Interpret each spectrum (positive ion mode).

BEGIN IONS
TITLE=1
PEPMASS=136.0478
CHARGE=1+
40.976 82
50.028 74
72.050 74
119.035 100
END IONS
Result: The ion is C4H7N3NaO+. This ion alone may not settle the call. The spectrum may be mixed. Eluted at 9.1 min. CE 50.

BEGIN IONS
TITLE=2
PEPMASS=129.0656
83.060 100 C4H7N2+
112.099 44
129.065 34 C5H9N2O2+ (precursor)
END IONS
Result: C5H9N2O2+; most likely C5H8N2O2 as [M+H]+. No structure assigned. Likely class: Carboxylic acids and derivatives. Confidence 0.87. The spectrum may be mixed. Eluted at 9.1 min. CE 50.

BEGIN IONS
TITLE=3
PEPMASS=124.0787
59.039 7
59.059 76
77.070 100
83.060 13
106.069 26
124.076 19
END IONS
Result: Losses from the precursor: H2O to 106.069. Eluted at 9.1 min. CE 50.

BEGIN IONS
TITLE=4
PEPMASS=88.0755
43.018 26 C2H3O+
45.937 8
70.065 50 C4H8N+
88.076 100 C4H10NO+ (precursor)
END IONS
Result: C4H10NO+; most likely C4H9NO as [M+H]+. No structure assigned. Confidence 0.88. Eluted at 9.1 min. CE 50.
Structure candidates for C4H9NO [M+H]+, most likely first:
- 3-aminobut-3-en-2-ol, C=C(N)C(C)O: 0.12
- 2-(1-Aziridinyl)ethanol, OCCN1CC1: 0.06
- (1-methylaziridin-2-yl)methanol, CN1CC1CO: 0.04
- not listed: 0.78

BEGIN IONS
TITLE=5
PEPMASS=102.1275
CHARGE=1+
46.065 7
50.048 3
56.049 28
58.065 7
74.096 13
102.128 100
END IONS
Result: C6H16N+; most likely C6H15N as [M+H]+. No structure assigned. Eluted at 9.1 min. CE 50.

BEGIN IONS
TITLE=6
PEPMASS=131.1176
44.049 17 C2H6N+
84.081 8 C5H10N+
88.076 19 C4H10NO+
90.055 16
105.142 9
131.118 100 C6H15N2O+ (precursor)
END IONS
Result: C6H15N2O+; most likely C6H14N2O as [M+H]+. No structure assigned. Confidence 0.75. Eluted at 9.1 min. CE 50.
Structure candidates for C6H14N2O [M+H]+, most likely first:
- 1-Piperazineethanol, OCCN1CCNCC1: 0.14
- not listed: 0.86

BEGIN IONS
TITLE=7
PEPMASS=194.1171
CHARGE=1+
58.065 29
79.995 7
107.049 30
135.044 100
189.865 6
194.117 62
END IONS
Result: Losses from the precursor: C3H9N to 135.044. Fragments with one fitting formula: 107.049 C7H7O+, 58.065 C3H8N+. Eluted at 9.1 min. CE 50.

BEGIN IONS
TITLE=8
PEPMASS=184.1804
50.924 20
66.986 21
72.081 100 C4H10N+
79.979 20
91.026 21
102.951 19
113.108 55 C6H13N2+
139.123 20 C8H15N2+
171.021 20
184.181 25 C10H22N3+ (precursor)
END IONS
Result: Tentative composition C10H22N3+. Confidence 0.88. Eluted at 9.1 min. CE 50.

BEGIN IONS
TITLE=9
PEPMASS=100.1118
55.054 22 C4H7+
72.081 13 C4H10N+
78.937 6
100.112 100 C6H14N+ (precursor)
END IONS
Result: C6H14N+; most likely C6H13N as [M+H]+. No structure assigned. Confidence 0.83. Eluted at 9.1 min. CE 50.
Structure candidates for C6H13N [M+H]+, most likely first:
- Hexamethyleneimine, C1CCCNCC1: 0.17
- 2,3-dimethylcyclobutan-1-amine, CC1CC(N)C1C: 0.05
- N-ethylpyrrolidine, CCN1CCCC1: 0.04
- not listed: 0.74

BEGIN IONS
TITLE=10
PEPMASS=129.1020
42.990 3
56.050 4
83.060 100 C4H7N2+
84.081 4
112.100 24
112.112 7
129.102 43 C6H13N2O+ (precursor)
END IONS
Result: C6H13N2O+; most likely C6H12N2O as [M+H]+. No structure assigned. Confidence 0.84. The spectrum may be mixed. Eluted at 9.2 min. CE 50.

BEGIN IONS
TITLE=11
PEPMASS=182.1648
95.066 20
97.076 20 C5H9N2+
111.092 24 C6H11N2+
139.123 100 C8H15N2+
146.138 20
END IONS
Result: C10H20N3+; most likely C10H19N3 as [M+H]+. No structure assigned. Confidence 0.74. Eluted at 9.2 min. CE 50.

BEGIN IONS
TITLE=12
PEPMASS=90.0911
44.049 100 C2H6N+
55.953 6
72.081 31 C4H10N+
90.091 38 C4H12NO+ (precursor)
END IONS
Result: C4H12NO+; most likely C4H11NO as [M+H]+. No structure assigned. Confidence 0.83. The spectrum may be mixed. Eluted at 9.2 min. CE 50.
Structure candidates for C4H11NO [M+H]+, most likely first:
- Dimethylethanolamine, CN(C)CCO: 0.43
- 2-(ethylamino)ethanol, CCNCCO: 0.07
- not listed: 0.50

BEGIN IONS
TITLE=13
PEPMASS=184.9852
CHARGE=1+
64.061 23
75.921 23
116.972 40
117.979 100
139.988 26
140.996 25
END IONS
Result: Likely inorganic or metal-containing ion. Confidence 0.80. Eluted at 9.2 min. CE 50.

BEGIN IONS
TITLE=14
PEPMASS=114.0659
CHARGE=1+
43.018 4
43.029 2
44.049 95 C2H6N+
58.065 4
70.065 4
72.081 12
86.060 4
86.071 6 C3H8N3+
114.066 100 C4H8N3O+ (precursor)
END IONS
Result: [M+H]+ of C4H7N3O, probably Creatinine, CN1CC(=O)NC1=N. Likely class: Carboxylic acids and derivatives. Confidence 0.87. Eluted at 9.2 min. CE 50.
Structure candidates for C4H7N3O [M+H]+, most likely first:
- Creatinine, CN1CC(=O)NC1=N: 0.87
- not listed: 0.13

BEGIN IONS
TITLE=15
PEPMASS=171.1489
40.991 30
46.065 100 C2H8N+
55.054 25 C4H7+
72.044 97 C3H6NO+
75.046 27
83.086 45 C6H11+ from *C1CCCCC1
89.071 38 C3H9N2O+
98.121 28
100.113 44 C6H14N+ from *NC1CCCCC1
171.149 39 C9H19N2O+ (precursor)
END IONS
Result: [M+H]+ of C9H18N2O, probably 3-Cyclohexyl-1,1-dimethylurea, CN(C)C(=O)NC1CCCCC1. Likely class: Organic carbonic acids and derivatives. Confidence 0.89. Eluted at 9.2 min. CE 50.
Structure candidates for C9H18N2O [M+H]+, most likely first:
- 3-Cyclohexyl-1,1-dimethylurea, CN(C)C(=O)NC1CCCCC1: 0.89
- not listed: 0.11

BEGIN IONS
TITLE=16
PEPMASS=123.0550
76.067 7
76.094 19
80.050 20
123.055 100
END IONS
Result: C6H7N2O+; most likely C6H6N2O as [M+H]+. No structure assigned. Eluted at 9.2 min. CE 50.

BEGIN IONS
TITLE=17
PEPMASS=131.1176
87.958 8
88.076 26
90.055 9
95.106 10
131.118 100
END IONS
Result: C6H15N2O+; most likely C6H14N2O as [M+H]+. No structure assigned. Eluted at 9.2 min. CE 50.

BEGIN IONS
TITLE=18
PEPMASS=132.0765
43.029 12
44.049 90 C2H6N+
48.987 4
69.070 9
78.064 3
86.060 7
86.096 95
87.055 4
90.055 100 C3H8NO2+
132.077 71 C4H10N3O2+ (precursor)
END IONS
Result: [M+H]+ of C4H9N3O2, probably Creatine, CN(CC(=O)O)C(=N)N. Likely class: Carboxylic acids and derivatives. Confidence 0.86. Eluted at 9.2 min. CE 50.
Structure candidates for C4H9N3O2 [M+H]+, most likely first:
- Creatine, CN(CC(=O)O)C(=N)N: 0.86
- not listed: 0.14

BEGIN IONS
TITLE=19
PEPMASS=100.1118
44.050 7 C2H6N+
55.054 20 C4H7+
72.081 9 C4H10N+
100.112 100 C6H14N+ (precursor)
END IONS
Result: C6H14N+; most likely C6H13N as [M+H]+. No structure assigned. Confidence 0.89. Eluted at 9.2 min. CE 50.

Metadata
Organism: Homo sapiens (uninfected)
Mass spectrometer: Thermo Orbitrap Exploris 240
This injection: health: uninfected; time: 8 h; dose: 41 µM; material: red blood cells; chromatography: HILIC; Atlantis Premier BEH Z-HILIC (100 x 2.1mm, 1.7um)
Dataset: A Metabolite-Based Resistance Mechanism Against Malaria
